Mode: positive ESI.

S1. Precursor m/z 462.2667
strong (>30%): 126.022 [C2H8NO3S+] 209.133 [C16H17+] 227.143 [C16H19O+] 319.242 [C24H31+] 337.253 [C24H33O+] 462.267 [C26H40NO4S+ precursor]
medium (5-30%): 95.086 [C7H11+] 105.070 [C8H9+] 107.086 [C8H11+] 121.101 [C9H13+] 131.086 [C10H11+] 147.117 [C11H15+] 157.101 [C12H13+] 159.117 [C12H15+] 185.132 [C14H17+] 199.148 [C15H19+] 208.064 [C7H14NO4S+] 211.148 [C16H19+] 213.164 [C16H21+] 225.164 [C17H21+] 227.179 [C17H23+] 338.257
Tentative composition C26H40NO4S+. Observed at 248 s.

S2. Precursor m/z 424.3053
strong (>30%): 353.248 [C24H33O2+ loss of H9NO3] 371.258 [C24H35O3+ loss of 2 H2O + NH3]
medium (5-30%): 335.236 [C24H31O+ loss of H11NO4] 372.262 424.309 [C24H42NO5+ precursor]
weak (<5%): 95.085 159.117 211.148 229.160 [C16H21O+]
[M+NH4]+ of C24H38O5; probably 3-Dehydrocholic acid, CC(CCC(=O)O)C1CCC2C3C(O)CC4CC(=O)CCC4(C)C3CC(O)C12C or a near isomer. Class: Steroids and steroid derivatives. Observed at 252 s.
Structure candidates for C24H38O5 [M+NH4]+, most likely first: 3-Dehydrocholic acid, CC(CCC(=O)O)C1CCC2C3C(O)CC4CC(=O)CCC4(C)C3CC(O)C12C, p=0.39; something else, p=0.61

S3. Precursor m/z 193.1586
strong (>30%): 135.044 175.148 [C13H19+ loss of H2O] 193.159 [C13H21O+ precursor]
medium (5-30%): 58.066 81.070 [C6H9+] 95.085 [C7H11+ loss of C6H10O] 105.070 [C8H9+ loss of C5H12O] 107.086 [C8H11+ loss of C5H10O] 109.101 [C8H13+ loss of C5H8O] 119.086 [C9H11+ loss of C4H10O] 121.101 [C9H13+ loss of C4H8O] 123.081 [C8H11O+ loss of C5H10] 133.101 [C10H13+ loss of C3H8O] 135.117 [C10H15+ loss of C3H6O] 137.096 [C9H13O+ loss of C4H8] 147.117 [C11H15+ loss of C2H6O] 149.133 [C11H17+ loss of C2H4O]
weak (<5%): 93.070 [C7H9+] 97.065 [C6H9O+ loss of C7H12] 133.064 151.112 [C10H15O+ loss of C3H6] 175.112
Likely formula C13H20O ([M+H]+, ion C13H21O+). Observed at 254 s.

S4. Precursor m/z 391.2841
strong (>30%): 337.253 [C24H33O+ loss of 3 H2O] 355.263 [C24H35O2+ loss of 2 H2O]
medium (5-30%): 81.070 [C6H9+] 95.085 [C7H11+] 107.085 [C8H11+] 119.086 [C9H11+] 121.101 [C9H13+] 133.101 [C10H13+] 135.117 [C10H15+] 145.101 [C11H13+] 147.117 [C11H15+] 159.117 [C12H15+] 161.132 [C12H17+] 163.148 [C12H19+] 193.123 [C12H17O2+] 199.149 213.164 [C16H21+] 227.179 [C17H23+] 309.256 319.243 [C24H31+ loss of H8O4] 356.266 373.277
Likely formula C24H38O4 ([M+H]+, ion C24H39O4+). Class: Steroids and steroid derivatives. Observed at 257 s.
Structure candidates for C24H38O4 [M+H]+, most likely first: Apocholic acid, CC(CCC(=O)O)C1CCC2=C3CCC4CC(O)CCC4(C)C3CC(O)C21C, p=0.30; CC(CCC(=O)O)C1CCC2C3CCC4CCCCC4(C)C3C(=O)C(O)C12C, p=0.08; 3beta-Hydroxy-11-oxo-5beta-cholan-24-oic Acid, CC(CCC(=O)O)C1CCC2C3CCC4CC(O)CCC4(C)C3C(=O)CC12C, p=0.06; 3a,7k-chenodeoxy-cholic-acid, CC(CCC(=O)O)C1CCC2C3C(=O)CC4CC(O)CCC4(C)C3CCC12C, p=0.04; something else, p=0.52

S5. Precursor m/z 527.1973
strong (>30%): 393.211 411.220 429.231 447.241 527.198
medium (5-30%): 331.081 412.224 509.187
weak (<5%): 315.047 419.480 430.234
Losses from the precursor: H2O to 509.187, SO3 to 447.241. Observed at 258 s.

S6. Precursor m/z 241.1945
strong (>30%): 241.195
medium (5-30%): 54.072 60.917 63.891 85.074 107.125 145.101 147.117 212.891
Tentative composition C18H25+. Observed at 260 s.

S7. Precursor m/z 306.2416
strong (>30%): 306.242 [C19H32NO2+ precursor]
medium (5-30%): 80.050 [C5H6N+] 167.994
weak (<5%): 259.093
Tentative composition C19H32NO2+. Observed at 265 s.

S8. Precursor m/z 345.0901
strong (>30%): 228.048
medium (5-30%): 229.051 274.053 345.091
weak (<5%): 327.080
Ranked ion formulas (unconfirmed): C17H17N2O4S+ (score 0.65, explains 78%); C11H18N2NaO9+ (score 0.34, explains 78%). If right, neutral C17H16N2O4S, [M+H]+. Assuming C17H17N2O4S+: peaks explained: 274.053 C14H12NO3S+, 228.048 C13H10NOS+. Observed at 265 s.

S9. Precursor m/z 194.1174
strong (>30%): 135.044 [C8H7O2+ loss of C3H9N] 194.118 [C11H16NO2+ precursor]
medium (5-30%): 58.066 [C3H8N+]
weak (<5%): 91.054 107.049 [C7H7O+ loss of C4H9NO] 107.086 133.101 136.047 175.149
Tentatively (4-carboxyphenyl)methyl-trimethylazanium, C[N+](C)(C)Cc1ccc(C(=O)O)cc1 (C11H16NO2, [M]+). Observed at 267 s.
Structure candidates for C11H16NO2 [M]+, most likely first: (4-carboxyphenyl)methyl-trimethylazanium, C[N+](C)(C)Cc1ccc(C(=O)O)cc1, p=0.57; (3-carboxyphenyl)methyl-trimethylazanium, C[N+](C)(C)Cc1cccc(C(=O)O)c1, p=0.06; something else, p=0.37

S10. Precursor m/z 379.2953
strong (>30%): 72.081 [C4H10N+] 379.295 [C22H39N2O3+ precursor]
medium (5-30%): 67.055 [C5H7+] 81.070 [C6H9+] 93.070 [C7H9+] 95.086 [C7H11+] 109.101 [C8H13+] 344.258 [C22H34NO2+ loss of H2O + NH3] 361.283 362.268 [C22H36NO3+ loss of NH3]
weak (<5%): 56.965 70.065 [C4H8N+] 105.070 [C8H9+] 107.085 [C8H11+] 114.869 127.854 245.190 [C17H25O+]
Likely formula C22H38N2O3 ([M+H]+, ion C22H39N2O3+). Observed at 269 s.

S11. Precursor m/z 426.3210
strong (>30%): 337.253 [C24H33O+ loss of H11NO4] 355.263 [C24H35O2+ loss of H9NO3]
medium (5-30%): 95.086 [C7H11+] 105.069 [C8H9+] 107.085 [C8H11+] 119.086 [C9H11+] 121.101 [C9H13+] 133.101 [C10H13+] 145.101 [C11H13+] 147.117 [C11H15+] 159.117 [C12H15+] 161.132 [C12H17+] 173.132 [C13H17+] 199.149 [C15H19+] 213.163 [C16H21+] 356.267 373.275 [C24H37O3+ loss of 2 H2O + NH3]
weak (<5%): 109.101 [C8H13+] 135.117 [C10H15+] 179.143 [C12H19O+] 185.133 [C14H17+] 319.241
[M+NH4]+ of C24H40O5, probably Muricholic acid, CC(CCC(=O)O)C1CCC2C3C(O)C(O)C4CC(O)CCC4(C)C3CCC12C. Class: Steroids and steroid derivatives. Observed at 270 s.
Structure candidates for C24H40O5 [M+NH4]+, most likely first: Muricholic acid, CC(CCC(=O)O)C1CCC2C3C(O)C(O)C4CC(O)CCC4(C)C3CCC12C, p=0.72; CC(CCC(=O)O)C1CCC2C3C(O)CC4CC(O)CCC4(C)C3C(O)CC12C, p=0.05; something else, p=0.23

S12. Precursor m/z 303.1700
strong (>30%): 243.149 [C15H19N2O+ loss of C2H4O2] 303.169 [C17H23N2O3+ precursor]
medium (5-30%): 148.076 [C9H10NO+] 166.087 [C9H12NO2+] 180.102 [C10H14NO2+] 244.152
weak (<5%): 93.041 124.075 [C7H10NO+] 174.047 230.142 285.160
[M+H]+ of C17H22N2O3; a weak lead is CCC1=C(C)C(=O)NC1=Cc1[nH]c(C)c(CCC(=O)O)c1C or something close to it. Class: Tetrapyrroles and derivatives. Observed at 272 s.
Structure candidates for C17H22N2O3 [M+H]+, most likely first: CCC1=C(C)C(=O)NC1=Cc1[nH]c(C)c(CCC(=O)O)c1C, p=0.29; CCC1=C(CC)C(=Cc2[nH]cc(CCC(=O)O)c2C)NC1=O, p=0.05; CCC1=C(C)C(=O)NC1=Cc1cc(C)c(CCCC(=O)O)[nH]1, p=0.04; something else, p=0.62

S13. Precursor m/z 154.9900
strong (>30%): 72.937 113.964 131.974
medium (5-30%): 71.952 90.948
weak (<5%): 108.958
Likely inorganic or metal-containing ion. Observed at 278 s.

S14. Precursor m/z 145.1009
strong (>30%): 145.101 [C11H13+ precursor]
medium (5-30%): 91.054 [C7H7+ loss of C4H6] 105.070 [C8H9+ loss of C3H4] 117.070 [C9H9+ loss of C2H4] 121.966 122.019 130.078 [C10H10+•]
weak (<5%): 62.929 67.055 94.036 97.008 115.054 118.073 129.070 143.086
Ion formula C11H13+; adduct and structure open. Observed at 280 s.
Structure candidates for C11H14O [M+H-H2O]+, most likely first: 4-methyl-1,2,3,4-tetrahydronaphthalen-1-ol, CC1CCC(O)c2ccccc21, p=0.07; 1-methyl-3,4-dihydro-2H-naphthalen-1-ol, CC1(O)CCCc2ccccc21, p=0.07; 2,2-dimethyl-1,3-dihydroinden-1-ol, CC1(C)Cc2ccccc2C1O, p=0.03; something else, p=0.83

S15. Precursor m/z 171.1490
strong (>30%): 72.045 [C3H6NO+ loss of C6H13N] 89.071 [C3H9N2O+ loss of C6H10] 148.977 171.149 [C9H19N2O+ precursor]
medium (5-30%): 54.012 55.055 [C4H7+] 72.987 83.086 [C6H11+ loss of C3H8N2O] 88.953 107.950 116.972 122.028 125.961 130.966 143.085 156.093
weak (<5%): 64.937
Tentatively 3-Cyclohexyl-1,1-dimethylurea, CN(C)C(=O)NC1CCCCC1 (C9H18N2O, [M+H]+). Observed at 283 s.
Structure candidates for C9H18N2O [M+H]+, most likely first: 3-Cyclohexyl-1,1-dimethylurea, CN(C)C(=O)NC1CCCCC1, p=0.55; something else, p=0.45

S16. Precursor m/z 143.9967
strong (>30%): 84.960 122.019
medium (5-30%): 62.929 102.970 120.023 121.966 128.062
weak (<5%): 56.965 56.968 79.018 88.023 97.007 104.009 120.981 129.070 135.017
Likely inorganic or metal-containing ion. Observed at 284 s.

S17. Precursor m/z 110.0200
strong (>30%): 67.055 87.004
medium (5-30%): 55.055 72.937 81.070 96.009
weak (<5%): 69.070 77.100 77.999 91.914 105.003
Probably not a sample metabolite as such: magnesium adduct ion, MgC2H4N3O+. A better scan would help confirm this. Observed at 286 s.

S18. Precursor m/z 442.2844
strong (>30%): 442.285 [C29H36N3O+ precursor]
medium (5-30%): 95.085 [C7H11+] 109.101 [C8H13+] 121.101 [C9H13+] 133.101 [C10H13+] 149.133 [C11H17+] 176.892
weak (<5%): 50.010
Tentative composition C29H36N3O+. Observed at 297 s.
Structure candidates for C29H35N3O [M+H]+, most likely first: CC(C=CC1=C(C)C(n2ccnc2)CCC1(C)C)=CC=CC(C)=CC(=O)Nc1ccccc1, p=0.33; something else, p=0.67

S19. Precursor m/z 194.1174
strong (>30%): 135.044 [C8H7O2+ loss of C3H9N] 194.118 [C11H16NO2+ precursor]
medium (5-30%): 58.066 [C3H8N+] 111.969
weak (<5%): 70.942 71.952 73.077 90.083 95.085 107.049 109.101 112.978 119.085 129.979 135.117 147.116
Tentatively (4-carboxyphenyl)methyl-trimethylazanium, C[N+](C)(C)Cc1ccc(C(=O)O)cc1 (C11H16NO2, [M]+). Observed at 298 s.
Structure candidates for C11H16NO2 [M]+, most likely first: (4-carboxyphenyl)methyl-trimethylazanium, C[N+](C)(C)Cc1ccc(C(=O)O)cc1, p=0.57; (3-carboxyphenyl)methyl-trimethylazanium, C[N+](C)(C)Cc1cccc(C(=O)O)c1, p=0.06; something else, p=0.37

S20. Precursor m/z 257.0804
strong (>30%): 131.049 [C9H7O+] 153.019 [C7H5O4+] 257.081 [C15H13O4+ precursor]
medium (5-30%): 61.924 65.974 78.985 102.104 103.047 140.069 153.154
weak (<5%): 52.911
Likely formula C15H12O4 ([M+H]+, ion C15H13O4+). A better scan would help confirm this. Observed at 304 s.
Structure candidates for C15H12O4 [M+H]+, most likely first: O=C1CC(=C2C=CCC=C2)Oc2cc(O)cc(O)c21 (in silico), p=0.11; O=C1C=C(O)CC(=O)C1=C(O)C=Cc1ccccc1 (in silico), p=0.07; something else, p=0.82

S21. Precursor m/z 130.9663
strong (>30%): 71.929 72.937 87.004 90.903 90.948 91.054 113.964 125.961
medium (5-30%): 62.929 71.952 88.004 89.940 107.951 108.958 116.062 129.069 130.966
Likely inorganic or metal-containing ion. Observed at 304 s.

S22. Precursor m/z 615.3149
strong (>30%): 202.084 [C10H13NNaO2+] 313.152 325.152 [C17H22N2NaO3+]
medium (5-30%): 91.911 146.058 [C7H9NNaO+] 298.752 374.303 420.320
weak (<5%): 124.937 379.242 [C29H31+]
[M+Na]+ of C33H44N4O6, probably Urobilinogen, CCC1=C(C)C(Cc2[nH]c(Cc3[nH]c(CC4NC(=O)C(C)=C4CC)c(C)c3CCC(=O)O)c(CCC(=O)O)c2C)NC1=O. Class: Tetrapyrroles and derivatives. Observed at 305 s.
Structure candidates for C33H44N4O6 [M+Na]+, most likely first: Urobilinogen, CCC1=C(C)C(Cc2[nH]c(Cc3[nH]c(CC4NC(=O)C(C)=C4CC)c(C)c3CCC(=O)O)c(CCC(=O)O)c2C)NC1=O, p=0.73; CCC1=C(C)C(Cc2[nH]c(Cc3[nH]c(CC4NC(=O)C(CC)=C4C)c(C)c3CCC(=O)O)c(CCC(=O)O)c2C)NC1=O, p=0.08; something else, p=0.19

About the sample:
Source: Mus musculus
MS platform: Q Exactive
Run details: social defeat: SD; setting: chronic disruption of rhythms; strain: C57BL/6N; material: feces; latitude and longitude as deposited: 40.10 N, 107.25 W; time: day 62; treatment: vehicle (borate-buffered saline); method: C18 reverse phase, positive mode, Q Exactive
Study: ONR Primary - Stool
MassIVE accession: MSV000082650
